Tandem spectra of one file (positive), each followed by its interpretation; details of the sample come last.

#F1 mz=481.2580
85.0334 (334); 86.1007 (313); 110.0754 (338); 116.0751 (299); 120.0856 (842) <C5H14NS+>; 126.0259 (456);
136.0809 (185) <C5H14NOS+>; 137.0625 (205) <C8H9O2+>; 149.1370 (175); 156.0802 (305); 173.1326 (195) <C13H17+>; 180.1038 (180) <C10H14NO2+>;
187.1471 (591) <C9H19N2O2+>; 188.1507 (423); 213.1543 (171); 215.1445 (365) <C15H19O+>; 264.1454 (255); 302.1435 (171) <C14H24NO4S+>;
356.2457 (718) <C19H34NO5+>; 479.2356 (194); 479.2849 (600); 481.2571 (999) <C21H41N2O8S+ (precursor)>
ID: C21H41N2O8S+; most likely C21H40N2O8S as [M+H]+. No structure assigned. Class: Fatty Acyls. A better scan would help confirm this. Elutes at 3.9 min.
Possible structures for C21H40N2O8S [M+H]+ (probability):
- C[N+](C)(C)CC(CC(=O)[O-])OC(=O)CCCCCCCCCCC(=O)NCCS(=O)(=O)O (in silico) (18%)
- something else (82%)

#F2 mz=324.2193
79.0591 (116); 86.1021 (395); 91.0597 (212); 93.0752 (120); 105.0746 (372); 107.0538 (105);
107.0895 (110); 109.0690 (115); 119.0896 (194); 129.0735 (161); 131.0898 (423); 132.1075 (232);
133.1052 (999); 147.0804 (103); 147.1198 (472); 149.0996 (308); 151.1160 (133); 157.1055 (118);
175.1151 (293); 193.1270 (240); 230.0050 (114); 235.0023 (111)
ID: Best ion formula, uncertain: C18H30NO4+. A better scan would help confirm this. Some main peaks are unassigned, so the spectrum may be mixed. Elutes at 3.9 min.

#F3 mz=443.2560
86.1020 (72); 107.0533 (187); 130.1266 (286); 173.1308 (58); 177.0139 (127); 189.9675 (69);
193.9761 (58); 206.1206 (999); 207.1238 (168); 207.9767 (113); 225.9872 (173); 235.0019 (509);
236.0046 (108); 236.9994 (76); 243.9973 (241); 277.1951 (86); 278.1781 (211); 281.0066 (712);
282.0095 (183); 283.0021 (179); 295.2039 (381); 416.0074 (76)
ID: Best ion formula, uncertain: C25H35N2O5+. A better scan would help confirm this. Some main peaks are unassigned, so the spectrum may be mixed. Elutes at 3.9 min.

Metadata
Sample origin: Mus musculus
Acquired on: impact
This injection: infection phase: post; method: LC-MS C18 positive ESI, maXis Impact; treatment: uninfected control; time: day 49 post-infection; extract: 50% methanol; latitude and longitude as deposited: 32.84 N, 117.26 W; health: healthy; material: feces
Keywords: Chagas, fecal, Trypanosoma cruzi
